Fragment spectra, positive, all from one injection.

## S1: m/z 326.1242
(89.060, 999) C4H9O2+
(133.086, 527) C6H13O3+
(85.029, 344) C4H5O2+
(326.125, 264) C15H20NO7+ precursor
(308.113, 194) C15H18NO6+ (H2O lost)
(165.055, 170) C9H9O3+
(97.029, 169) C5H5O2+
(87.044, 163) C4H7O2+
(127.039, 163) C6H7O3+
(86.096, 153) C5H12N+
ID: Ion C15H20NO7+, likely [M+H]+ of C15H19NO7; structure open. It comes off at 24 s.

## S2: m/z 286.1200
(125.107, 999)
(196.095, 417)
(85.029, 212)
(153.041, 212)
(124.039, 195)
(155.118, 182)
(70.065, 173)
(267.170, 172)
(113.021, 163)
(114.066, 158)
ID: Low-mass fragments fit 85.029 C4H5O2+, 70.065 C4H8N+. Commonly read as 70.065 (proline immonium), though other structures fit. It comes off at 26 s.

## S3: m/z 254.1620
(237.124, 999)
(87.044, 696) C4H7O2+
(213.923, 630)
(209.103, 403) C9H13N4O2+ (C2H7N lost)
(114.067, 318) C4H8N3O+
(163.097, 286) C8H11N4+ (C3H9NO2 lost)
(237.161, 279)
(70.066, 154) C4H8N+
(123.056, 144) C6H7N2O+
(103.039, 134)
ID: Best ion formula, uncertain: C11H20N5O2+. A better scan would help confirm this. It comes off at 34 s.
Ranked candidates for C11H19N5O2 [M+H]+: Verpacamide A, NC(N)=NCCCC1NC(=O)C2CCCN2C1=O (32%) | other (68%)

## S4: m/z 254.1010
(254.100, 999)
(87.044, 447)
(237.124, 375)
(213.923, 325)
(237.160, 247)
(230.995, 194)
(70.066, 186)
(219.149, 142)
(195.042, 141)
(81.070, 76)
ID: Low-mass fragments fit 87.044 C4H7O2+, 81.070 C6H9+, 70.066 C4H8N+. Commonly read as 70.066 (proline immonium), though other structures fit. It comes off at 38 s.

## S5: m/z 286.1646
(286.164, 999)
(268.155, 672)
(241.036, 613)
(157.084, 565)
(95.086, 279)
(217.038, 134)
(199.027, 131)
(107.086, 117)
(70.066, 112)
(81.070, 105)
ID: Best ion formula, uncertain: C14H24NO5+. A better scan would help confirm this. It comes off at 41 s.

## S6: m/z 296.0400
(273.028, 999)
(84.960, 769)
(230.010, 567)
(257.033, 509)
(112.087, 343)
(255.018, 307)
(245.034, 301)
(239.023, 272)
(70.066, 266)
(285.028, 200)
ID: Low-mass fragments fit 70.066 C4H8N+. Commonly read as 70.066 (proline immonium), though other structures fit. It comes off at 60 s.

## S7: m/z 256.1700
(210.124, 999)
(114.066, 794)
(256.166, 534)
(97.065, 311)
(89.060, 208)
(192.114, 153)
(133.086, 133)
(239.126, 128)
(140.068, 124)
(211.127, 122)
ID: Unassigned. It comes off at 85 s.

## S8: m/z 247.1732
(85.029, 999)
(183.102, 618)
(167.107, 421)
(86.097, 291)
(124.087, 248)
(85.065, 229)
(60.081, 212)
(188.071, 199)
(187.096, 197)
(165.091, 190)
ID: Best ion formula, uncertain: C12H24NO4+. What was isolated is the M+1 isotope of that ion. It comes off at 88 s.

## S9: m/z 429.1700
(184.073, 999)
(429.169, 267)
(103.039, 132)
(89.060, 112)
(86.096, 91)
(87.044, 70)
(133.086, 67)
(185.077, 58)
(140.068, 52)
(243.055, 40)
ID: Low-mass fragments fit 103.039 C4H7O3+, 89.060 C4H9O2+, 87.044 C4H7O2+, 86.096 C5H12N+. It comes off at 113 s.

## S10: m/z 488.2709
(103.039, 999) C4H7O3+
(195.099, 242)
(147.065, 188) C6H11O4+
(89.060, 143) C4H9O2+
(133.086, 124) C6H13O3+
(488.265, 106) C20H42NO12+ precursor
(235.118, 104) C10H19O6+
(103.075, 97) C5H11O2+
(87.044, 88) C4H7O2+
(255.131, 75)
ID: Ion C20H42NO12+, likely [M+NH4]+ of C20H38O12; structure open. Likely class: Carboxylic acids and derivatives. It comes off at 118 s.
Ranked candidates for C20H38O12 [M+NH4]+: CCOC(=O)COCCOCCOCCOCCOCCOCCOCCOCC(=O)O (in silico) (15%) | COC(=O)CCOCCOCCOCCOCCOCCOCCOCCOCC(=O)O (13%) | COC(=O)COCCOCCOCCOCCOCCOCCOCCOCC(=O)OC (4%) | CC(=O)OCCOCCOCCOCCOCCOCCOCCOCCOCC(=O)O (3%) | other (65%)

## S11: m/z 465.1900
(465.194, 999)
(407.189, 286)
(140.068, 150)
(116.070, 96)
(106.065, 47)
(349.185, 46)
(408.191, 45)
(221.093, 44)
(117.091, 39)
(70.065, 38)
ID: Low-mass fragments fit 116.070 C5H10NO2+, 106.065 C7H8N+, 70.065 C4H8N+. It comes off at 118 s.

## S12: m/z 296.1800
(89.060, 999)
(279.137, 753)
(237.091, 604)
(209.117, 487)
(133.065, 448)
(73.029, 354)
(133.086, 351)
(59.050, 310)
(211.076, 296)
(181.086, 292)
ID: Low-mass fragments fit 89.060 C4H9O2+, 73.029 C3H5O2+, 59.050 C3H7O+. Commonly read as 89.060 (polyethylene glycol unit), though other structures fit. It comes off at 126 s.

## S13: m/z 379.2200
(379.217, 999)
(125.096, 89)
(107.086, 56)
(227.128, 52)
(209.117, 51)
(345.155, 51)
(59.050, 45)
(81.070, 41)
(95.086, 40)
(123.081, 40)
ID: Low-mass fragments fit 107.086 C8H11+, 95.086 C7H11+, 81.070 C6H9+, 59.050 C3H7O+. It comes off at 150 s.

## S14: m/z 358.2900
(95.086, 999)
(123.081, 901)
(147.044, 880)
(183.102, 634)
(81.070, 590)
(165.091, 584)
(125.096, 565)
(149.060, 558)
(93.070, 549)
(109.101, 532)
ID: Low-mass fragments fit 109.101 C8H13+, 95.086 C7H11+, 93.070 C7H9+, 81.070 C6H9+. It comes off at 214 s.

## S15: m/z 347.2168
(313.236, 999)
(95.085, 739) C7H11+
(267.158, 571)
(81.070, 562) C6H9+
(209.117, 474) C12H17O3+
(109.101, 420) C8H13+
(189.112, 419) C9H17O4+
(69.070, 417) C5H9+
(83.085, 415) C6H11+
(97.101, 413) C7H13+
ID: Best ion formula, uncertain: C19H32NaO4+. A better scan would help confirm this. It comes off at 224 s.

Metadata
Species: Homo sapiens
Acquired on: Q Exactive
Study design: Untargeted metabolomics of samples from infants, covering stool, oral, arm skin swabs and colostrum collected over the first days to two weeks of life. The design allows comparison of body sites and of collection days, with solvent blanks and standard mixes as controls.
This injection: extract: ethanol-water (9:1); time: day 2; method: C18 reverse phase, positive ESI, Q Exactive; material: feces
